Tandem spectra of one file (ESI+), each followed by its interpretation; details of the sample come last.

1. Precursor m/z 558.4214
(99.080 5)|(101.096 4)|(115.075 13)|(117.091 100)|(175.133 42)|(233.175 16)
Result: Tentatively PPG (9), CC(O)COC(C)COC(C)COC(C)COC(C)COC(C)COC(C)COC(C)COC(C)CO (C27H56O10, [M+NH4]+). Retention 8.6 min.
Structure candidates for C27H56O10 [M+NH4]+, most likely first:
PPG (9), CC(O)COC(C)COC(C)COC(C)COC(C)COC(C)COC(C)COC(C)COC(C)CO, p=0.67
none of these, p=0.33
Fragment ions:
99.080 C6H11O+
101.096 C6H13O+
115.075 C6H11O2+
117.091 C6H13O2+
175.133 C9H19O3+
233.175 C12H25O4+

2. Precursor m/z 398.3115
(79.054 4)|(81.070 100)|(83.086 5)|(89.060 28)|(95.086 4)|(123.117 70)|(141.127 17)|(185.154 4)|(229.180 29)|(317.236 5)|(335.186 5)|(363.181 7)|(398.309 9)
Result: Ion formula probably C19H44NO7+. Retention 8.6 min.
Fragment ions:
79.054 C6H7+
81.070 C6H9+
83.086 C6H11+
89.060 C4H9O2+
95.086 C7H11+
123.117 C9H15+
141.127 C9H17O+
185.154 C11H21O2+
398.309 C19H44NO7+ precursor

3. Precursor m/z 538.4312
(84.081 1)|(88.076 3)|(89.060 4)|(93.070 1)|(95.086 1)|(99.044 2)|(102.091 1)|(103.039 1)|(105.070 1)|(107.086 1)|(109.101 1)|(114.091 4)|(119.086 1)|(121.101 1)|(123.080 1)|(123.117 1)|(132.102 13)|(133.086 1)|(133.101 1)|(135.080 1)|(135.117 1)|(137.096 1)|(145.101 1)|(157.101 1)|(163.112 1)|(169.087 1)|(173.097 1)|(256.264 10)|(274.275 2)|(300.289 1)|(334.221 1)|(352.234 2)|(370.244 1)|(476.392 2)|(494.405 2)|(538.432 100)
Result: Ion formula probably C28H60NO8+. Retention 8.6 min.
Fragment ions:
84.081 C5H10N+
88.076 C4H10NO+
93.070 C7H9+
95.086 C7H11+
99.044 C5H7O2+
102.091 C5H12NO+
103.039 C4H7O3+
105.070 C8H9+
107.086 C8H11+
109.101 C8H13+
114.091 C6H12NO+
119.086 C9H11+
121.101 C9H13+
123.080 C8H11O+
123.117 C9H15+
132.102 C6H14NO2+
133.101 C10H13+
135.080 C9H11O+
135.117 C10H15+
137.096 C9H13O+
145.101 C11H13+
157.101 C12H13+
163.112 C11H15O+
169.087 C9H13O3+
173.097 C12H13O+
256.264 C16H34NO+
274.275 C16H36NO2+
300.289 C18H38NO2+
352.234 C16H34NO7+
370.244 C16H36NO8+
494.405 C26H56NO7+ loss of C2H4O
538.432 C28H60NO8+ precursor

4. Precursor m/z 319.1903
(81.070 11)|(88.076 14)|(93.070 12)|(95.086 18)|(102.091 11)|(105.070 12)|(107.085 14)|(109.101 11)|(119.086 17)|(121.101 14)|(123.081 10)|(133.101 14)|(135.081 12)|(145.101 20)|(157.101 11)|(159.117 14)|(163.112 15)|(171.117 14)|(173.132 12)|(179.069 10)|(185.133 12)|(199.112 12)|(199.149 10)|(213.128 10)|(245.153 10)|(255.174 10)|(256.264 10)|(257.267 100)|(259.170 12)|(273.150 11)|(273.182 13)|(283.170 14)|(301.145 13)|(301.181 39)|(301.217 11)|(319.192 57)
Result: Ion formula C19H27O4+; adduct and structure open. Retention 8.6 min.
Fragment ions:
81.070 C6H9+
93.070 C7H9+
95.086 C7H11+
105.070 C8H9+
107.085 C8H11+
109.101 C8H13+
119.086 C9H11+
121.101 C9H13+
123.081 C8H11O+
133.101 C10H13+
135.081 C9H11O+
145.101 C11H13+
157.101 C12H13+
159.117 C12H15+
163.112 C11H15O+
171.117 C13H15+
173.132 C13H17+
185.133 C14H17+
199.112 C14H15O+
199.149 C15H19+
213.128 C15H17O+
245.153 C16H21O2+ loss of C3H6O2
255.174 C18H23O+ loss of CH2O2 + H2O
259.170 C17H23O2+ loss of C2H4O2
283.170 C19H23O2+ loss of 2 H2O
301.181 C19H25O3+ loss of H2O
319.192 C19H27O4+ precursor

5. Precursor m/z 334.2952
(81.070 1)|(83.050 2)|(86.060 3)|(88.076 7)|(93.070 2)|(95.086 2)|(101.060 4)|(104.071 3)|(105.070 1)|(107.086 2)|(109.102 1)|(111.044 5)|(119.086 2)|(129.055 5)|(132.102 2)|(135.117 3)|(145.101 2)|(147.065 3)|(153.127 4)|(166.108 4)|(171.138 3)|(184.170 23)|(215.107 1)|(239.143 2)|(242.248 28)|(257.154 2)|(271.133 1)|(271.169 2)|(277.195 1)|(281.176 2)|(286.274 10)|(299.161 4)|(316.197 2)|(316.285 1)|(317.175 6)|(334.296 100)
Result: Ion formula probably C18H40NO4+. Retention 8.6 min.
Fragment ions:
81.070 C6H9+
83.050 C5H7O+
86.060 C4H8NO+
88.076 C4H10NO+
93.070 C7H9+
95.086 C7H11+
101.060 C5H9O2+
104.071 C4H10NO2+
105.070 C8H9+
107.086 C8H11+
109.102 C8H13+
111.044 C6H7O2+
119.086 C9H11+
129.055 C6H9O3+
132.102 C6H14NO2+
135.117 C10H15+
145.101 C11H13+
147.065 C6H11O4+
153.127 C10H17O+
166.108 C6H16NO4+
171.138 C10H19O2+
242.248 C15H32NO+ loss of C3H8O3
286.274 C17H36NO2+ loss of CH4O2
316.285 C18H38NO3+ loss of H2O
334.296 C18H40NO4+ precursor

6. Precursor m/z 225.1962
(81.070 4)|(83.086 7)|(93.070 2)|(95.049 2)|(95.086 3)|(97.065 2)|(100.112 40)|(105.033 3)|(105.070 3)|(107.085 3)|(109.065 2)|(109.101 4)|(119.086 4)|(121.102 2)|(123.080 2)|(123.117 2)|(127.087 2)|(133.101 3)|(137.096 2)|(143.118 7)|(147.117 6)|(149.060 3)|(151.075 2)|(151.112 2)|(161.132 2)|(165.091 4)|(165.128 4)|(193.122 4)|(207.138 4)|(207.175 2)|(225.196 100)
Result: [M+H]+ of C13H24N2O, probably Dicyclohexylurea, O=C(NC1CCCCC1)NC1CCCCC1. Retention 8.7 min.
Structure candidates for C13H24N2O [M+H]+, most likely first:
Dicyclohexylurea, O=C(NC1CCCCC1)NC1CCCCC1, p=0.80
none of these, p=0.20
Fragment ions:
81.070 C6H9+
83.086 C6H11+ from *C1CCCCC1
93.070 C7H9+
95.049 C6H7O+
95.086 C7H11+
97.065 C6H9O+
100.112 C6H14N+ from *NC1CCCCC1
105.033 C7H5O+
105.070 C8H9+
107.085 C8H11+
109.065 C7H9O+
109.101 C8H13+
119.086 C9H11+
121.102 C9H13+
123.080 C8H11O+
123.117 C9H15+
127.087 C6H11N2O+ loss of C7H14
133.101 C10H13+ loss of C3H12N2O
137.096 C9H13O+ loss of C4H12N2
143.118 C7H15N2O+ from *NC(=O)NC1CCCCC1
147.117 C11H15+ loss of C2H10N2O
151.112 C10H15O+ loss of C3H10N2
161.132 C12H17+ loss of CH8N2O
165.128 C11H17O+ loss of C2H8N2
225.196 C13H25N2O+ precursor

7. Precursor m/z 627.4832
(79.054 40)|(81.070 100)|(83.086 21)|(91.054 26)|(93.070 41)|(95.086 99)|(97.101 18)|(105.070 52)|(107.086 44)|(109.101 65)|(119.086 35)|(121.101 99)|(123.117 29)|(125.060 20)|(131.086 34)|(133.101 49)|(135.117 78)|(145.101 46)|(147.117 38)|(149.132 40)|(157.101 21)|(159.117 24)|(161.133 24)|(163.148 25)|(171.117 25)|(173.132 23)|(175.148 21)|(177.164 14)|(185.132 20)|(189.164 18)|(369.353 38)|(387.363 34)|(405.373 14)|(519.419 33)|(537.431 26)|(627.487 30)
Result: Likely formula C36H66O8 ([M+H]+, ion C36H67O8+). Retention 8.7 min.
Fragment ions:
79.054 C6H7+
81.070 C6H9+
83.086 C6H11+
91.054 C7H7+
93.070 C7H9+
95.086 C7H11+
97.101 C7H13+
105.070 C8H9+
107.086 C8H11+
109.101 C8H13+
119.086 C9H11+
121.101 C9H13+
123.117 C9H15+
125.060 C7H9O2+
131.086 C10H11+
133.101 C10H13+
135.117 C10H15+
145.101 C11H13+
147.117 C11H15+
149.132 C11H17+
157.101 C12H13+
159.117 C12H15+
161.133 C12H17+
163.148 C12H19+
171.117 C13H15+
173.132 C13H17+
175.148 C13H19+
177.164 C13H21+
185.132 C14H17+
189.164 C14H21+
387.363 C27H47O+
405.373 C27H49O2+
537.431 C36H57O3+ loss of H10O5
627.487 C36H67O8+ precursor

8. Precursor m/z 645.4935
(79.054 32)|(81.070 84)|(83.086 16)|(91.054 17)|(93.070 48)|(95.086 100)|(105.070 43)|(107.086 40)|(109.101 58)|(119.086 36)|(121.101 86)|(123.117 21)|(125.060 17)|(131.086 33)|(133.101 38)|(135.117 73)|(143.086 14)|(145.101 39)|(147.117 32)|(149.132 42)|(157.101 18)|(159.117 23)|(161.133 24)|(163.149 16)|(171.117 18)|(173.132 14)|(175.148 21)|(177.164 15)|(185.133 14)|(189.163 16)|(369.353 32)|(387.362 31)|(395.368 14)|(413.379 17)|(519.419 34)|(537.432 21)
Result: Ion formula probably C36H69O9+. This ion alone may not settle the call. Retention 8.7 min.
Fragment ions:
79.054 C6H7+
81.070 C6H9+
83.086 C6H11+
91.054 C7H7+
93.070 C7H9+
95.086 C7H11+
105.070 C8H9+
107.086 C8H11+
109.101 C8H13+
119.086 C9H11+
121.101 C9H13+
123.117 C9H15+
125.060 C7H9O2+
131.086 C10H11+
133.101 C10H13+
135.117 C10H15+
143.086 C11H11+
145.101 C11H13+
147.117 C11H15+
149.132 C11H17+
157.101 C12H13+
159.117 C12H15+
161.133 C12H17+
163.149 C12H19+
171.117 C13H15+
173.132 C13H17+
175.148 C13H19+
177.164 C13H21+
185.133 C14H17+
189.163 C14H21+

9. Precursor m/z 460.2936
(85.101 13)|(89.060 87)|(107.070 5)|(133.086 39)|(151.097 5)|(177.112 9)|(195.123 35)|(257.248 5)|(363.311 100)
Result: [M+NH4]+ of C20H42O8S; probably CCCCCCCCCCCCOCCOCCOCCOCCOS(=O)(=O)O or a near isomer. Retention 8.7 min.
Structure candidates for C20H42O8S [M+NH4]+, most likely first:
CCCCCCCCCCCCOCCOCCOCCOCCOS(=O)(=O)O, p=0.75
none of these, p=0.25
Fragment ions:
85.101 C6H13+
89.060 C4H9O2+
107.070 C4H11O3+
133.086 C6H13O3+
151.097 C6H15O4+
177.112 C8H17O4+
195.123 C8H19O5+
257.248 C16H33O2+
363.311 C20H43O5+ loss of H3NO3S

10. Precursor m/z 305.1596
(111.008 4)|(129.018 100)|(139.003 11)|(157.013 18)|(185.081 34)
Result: Tentatively 1,3-Dibutyl citrate, CCCCOC(=O)CC(O)(CC(=O)OCCCC)C(=O)O or a related isomer (C14H24O7, [M+H]+). Retention 8.7 min.
Fragment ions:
111.008 C5H3O3+
129.018 C5H5O4+
157.013 C6H5O5+
185.081 C9H13O4+

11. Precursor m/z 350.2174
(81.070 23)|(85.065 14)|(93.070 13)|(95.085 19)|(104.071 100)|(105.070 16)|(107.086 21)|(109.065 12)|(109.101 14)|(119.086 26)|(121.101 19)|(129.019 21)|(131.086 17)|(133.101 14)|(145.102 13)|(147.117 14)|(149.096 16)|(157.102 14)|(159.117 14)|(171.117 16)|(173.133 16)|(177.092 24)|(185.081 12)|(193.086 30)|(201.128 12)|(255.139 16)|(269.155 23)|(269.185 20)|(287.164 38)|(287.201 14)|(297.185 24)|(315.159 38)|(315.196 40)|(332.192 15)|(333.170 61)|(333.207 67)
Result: Ion formula C16H32NO7+; adduct and structure open. A better scan would help confirm this. Retention 8.7 min.
Fragment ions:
81.070 C6H9+
85.065 C5H9O+
93.070 C7H9+
95.085 C7H11+
105.070 C8H9+
107.086 C8H11+
109.065 C7H9O+
109.101 C8H13+
119.086 C9H11+
121.101 C9H13+
129.019 C5H5O4+
131.086 C10H11+
133.101 C10H13+
145.102 C11H13+
147.117 C11H15+
149.096 C10H13O+
157.102 C12H13+
159.117 C12H15+
171.117 C13H15+
173.133 C13H17+
177.092 C11H13O2+
185.081 C9H13O4+
201.128 C14H17O+

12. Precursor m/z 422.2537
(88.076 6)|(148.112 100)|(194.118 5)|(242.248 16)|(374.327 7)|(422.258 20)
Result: Ion formula probably C23H36NO6+. Retention 8.8 min.
Fragment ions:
88.076 C4H10NO+
148.112 C10H14N+
194.118 C11H16NO2+
242.248 C15H32NO+
422.258 C23H36NO6+ precursor

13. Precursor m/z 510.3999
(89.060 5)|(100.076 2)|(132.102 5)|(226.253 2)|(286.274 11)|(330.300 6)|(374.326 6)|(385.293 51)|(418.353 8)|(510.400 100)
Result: Ion formula probably C26H56NO8+. The call may need more than this one scan. Retention 8.8 min.

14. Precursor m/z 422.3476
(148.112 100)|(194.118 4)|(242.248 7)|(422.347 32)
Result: Ion formula probably C22H48NO6+. A better scan would help confirm this. Retention 8.8 min.
Fragment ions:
148.112 C10H14N+
194.118 C11H16NO2+
242.248 C15H32NO+
422.347 C22H48NO6+ precursor

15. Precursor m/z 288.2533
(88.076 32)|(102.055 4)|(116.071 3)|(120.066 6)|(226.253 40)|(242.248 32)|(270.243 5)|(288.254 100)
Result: Tentatively CCCCCCCCCCCCCNC(CO)C(=O)O or a related isomer (C16H33NO3, [M+H]+). Class: Carboxylic acids and derivatives. Retention 8.8 min.
Fragment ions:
88.076 C4H10NO+
102.055 C4H8NO2+
116.071 C5H10NO2+
120.066 C4H10NO3+
226.253 C15H32N+ loss of CH2O3
242.248 C15H32NO+ loss of CH2O2
270.243 C16H32NO2+ loss of H2O
288.254 C16H34NO3+ precursor

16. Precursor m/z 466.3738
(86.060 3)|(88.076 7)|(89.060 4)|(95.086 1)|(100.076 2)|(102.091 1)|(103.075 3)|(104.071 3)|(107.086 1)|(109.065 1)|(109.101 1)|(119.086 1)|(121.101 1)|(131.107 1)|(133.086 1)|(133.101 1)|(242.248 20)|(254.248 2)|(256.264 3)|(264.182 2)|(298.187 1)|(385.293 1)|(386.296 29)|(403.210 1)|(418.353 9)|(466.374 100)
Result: Ion formula probably C24H52NO7+. Retention 8.8 min.
Fragment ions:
86.060 C4H8NO+
88.076 C4H10NO+
95.086 C7H11+
100.076 C5H10NO+
102.091 C5H12NO+
103.075 C5H11O2+
104.071 C4H10NO2+
107.086 C8H11+
109.065 C7H9O+
109.101 C8H13+
119.086 C9H11+
121.101 C9H13+
131.107 C7H15O2+
133.101 C10H13+
242.248 C15H32NO+
254.248 C16H32NO+
256.264 C16H34NO+
298.187 C12H28NO7+
418.353 C23H48NO5+ loss of CH4O2
466.374 C24H52NO7+ precursor

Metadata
Source given for the study: environmental samples
Instrument: Q Exactive
Study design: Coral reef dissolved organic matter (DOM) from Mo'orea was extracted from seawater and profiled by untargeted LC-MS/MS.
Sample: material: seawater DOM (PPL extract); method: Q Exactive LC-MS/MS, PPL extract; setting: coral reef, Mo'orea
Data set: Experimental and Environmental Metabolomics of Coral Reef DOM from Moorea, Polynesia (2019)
